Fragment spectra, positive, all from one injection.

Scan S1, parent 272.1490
{"msms": {"100.0212": 23,"111.0442": [87, "C6H7O2+"],"135.1181": 21,"149.0452": 25,"167.1068": [100, "C10H15O2+"],"237.1134": 33,"245.8579": 23,"255.1217": [45, "C13H19O5+ (NH3 lost)"],"268.7556": 25}}
Composition C13H22NO5+; not identified further. This scan alone may not settle the call. Confidence 0.90. Retention 0.2 min. Energy setting: 30.

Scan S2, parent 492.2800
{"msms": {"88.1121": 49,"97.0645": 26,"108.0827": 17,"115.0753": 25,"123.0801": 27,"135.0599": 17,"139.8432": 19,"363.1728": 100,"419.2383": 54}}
Low-mass fragments fit 123.0801 C8H11O+, 115.0753 C6H11O2+, 97.0645 C6H9O+, 88.1121 C5H14N+. The spectrum may be mixed. Retention 0.6 min. Energy setting: 30.

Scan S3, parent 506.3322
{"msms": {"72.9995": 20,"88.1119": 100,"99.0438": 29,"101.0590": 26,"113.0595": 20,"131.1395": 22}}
Formula candidates: C25H48NO9+ 0.47. Low-mass fragments fit 113.0595 C6H9O2+, 99.0438 C5H7O2+, 88.1119 C5H14N+. The spectrum may be mixed. Retention 0.6 min. Energy setting: 30.

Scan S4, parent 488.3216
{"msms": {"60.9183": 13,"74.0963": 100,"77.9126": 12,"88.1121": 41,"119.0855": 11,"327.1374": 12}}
Formula candidates: C25H46NO8+ 0.60. Low-mass fragments fit 119.0855 C9H11+, 88.1121 C5H14N+, 74.0963 C4H12N+. The spectrum may be mixed. Retention 0.6 min. Energy setting: 30.

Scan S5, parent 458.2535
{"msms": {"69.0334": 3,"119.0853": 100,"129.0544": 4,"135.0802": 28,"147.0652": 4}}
Formula candidates: C26H36NO6+ 0.88. If C26H36NO6+: fragments: 135.0802 C9H11O+, 119.0853 C9H11+. Retention 0.7 min. Energy setting: 30.

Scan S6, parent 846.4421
{"msms": {"119.0854": [100, "C9H11+"],"129.0546": [4, "C6H9O3+"],"135.0804": [29, "C9H11O+"],"147.0654": [4, "C6H11O4+"],"184.0733": 8,"281.1380": [8, "C15H21O5+"],"415.2117": [16, "C24H31O6+"]}}
Tentative composition C48H64NO12+. This ion alone may not settle the call. Confidence 0.70. Retention 0.7 min. Energy setting: 30.

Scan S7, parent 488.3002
{"msms": {"74.0963": [100, "C4H12N+"],"88.1119": 3,"102.1275": 4,"119.0853": [10, "C9H11+"]}}
Tentative composition C28H42NO6+. This scan alone may not settle the call. Confidence 0.83. Retention 0.7 min. Energy setting: 30.

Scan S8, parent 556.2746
{"msms": {"81.0702": [21, "C6H9+"],"89.0596": [20, "C4H9O2+"],"102.1279": [26, "C6H16N+"],"133.0856": [23, "C6H13O3+"],"141.1384": 86,"142.1590": [16, "C9H20N+"],"143.1181": 41,"177.1113": [11, "C8H17O4+"],"225.1121": [100, "C12H17O4+"],"229.2405": 8,"272.1853": [13, "C14H26NO4+"],"395.2030": 14,"441.6776": 9,"467.2246": 10}}
Tentative composition C27H42NO11+. This ion alone may not settle the call. Confidence 0.70. Retention 0.7 min. Energy setting: 30.

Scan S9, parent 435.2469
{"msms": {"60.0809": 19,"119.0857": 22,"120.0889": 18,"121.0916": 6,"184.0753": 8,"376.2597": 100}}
Low-mass fragments fit 119.0857 C9H11+, 60.0809 C3H10N+. Retention 0.7 min. Energy setting: 30.

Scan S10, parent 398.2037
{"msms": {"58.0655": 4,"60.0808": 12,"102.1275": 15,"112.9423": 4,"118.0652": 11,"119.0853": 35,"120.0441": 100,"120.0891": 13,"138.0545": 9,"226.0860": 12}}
Composition C24H29O5+; not identified further. What was isolated is the M+1 isotope of that ion. Retention 0.7 min. Energy setting: 30.

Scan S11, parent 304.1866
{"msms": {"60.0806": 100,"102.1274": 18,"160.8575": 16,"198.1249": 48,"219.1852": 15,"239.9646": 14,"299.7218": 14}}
Formula candidates: C13H26N3O5+ 0.29. Low-mass fragments fit 102.1274 C6H16N+, 60.0806 C3H10N+. The spectrum may be mixed. Retention 0.7 min. Energy setting: 30.

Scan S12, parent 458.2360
{"msms": {"60.0808": [5, "C3H10N+"],"69.0335": 3,"102.1278": [4, "C6H16N+"],"119.0853": [100, "C9H11+"],"129.0545": 4,"135.0803": [30, "C9H11O+"],"147.0656": 4}}
Tentative composition C20H37NNaO9+. This ion alone may not settle the call. Confidence 0.85. The spectrum may be mixed. Retention 0.7 min. Energy setting: 30.

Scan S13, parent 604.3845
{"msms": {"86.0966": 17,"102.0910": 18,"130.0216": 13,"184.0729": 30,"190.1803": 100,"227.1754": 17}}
Low-mass fragments fit 102.0910 C5H12NO+, 86.0966 C5H12N+. Retention 0.7 min. Energy setting: 30.

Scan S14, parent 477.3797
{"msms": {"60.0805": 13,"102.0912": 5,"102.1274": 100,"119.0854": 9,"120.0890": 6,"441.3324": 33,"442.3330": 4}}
Low-mass fragments fit 119.0854 C9H11+, 102.1274 C6H16N+, 102.0912 C5H12NO+, 60.0805 C3H10N+. The spectrum may be mixed. Retention 0.7 min. Energy setting: 30.

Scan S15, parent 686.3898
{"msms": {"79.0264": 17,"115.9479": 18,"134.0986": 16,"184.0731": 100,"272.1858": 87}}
Formula candidates: C38H56NO10+ 0.57. Retention 0.7 min. Energy setting: 30.

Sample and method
Organism: Caenorhabditis elegans
MS platform: Thermo Orbitrap ID-X Tribrid
Sample metadata: material: whole worms (day 1 adults); method: positive mode lipidomics, C18; time: day 1 adult; medium: NGM plates with OP50, 51 mM NaCl; genotype: osm-8(dr170) ptr-23(dr180) double mutant; chromatography: Reversed phase; Thermo Accucore Vanquish C18+ UHPLC (100 x 2.1mm, 1.5um)
Data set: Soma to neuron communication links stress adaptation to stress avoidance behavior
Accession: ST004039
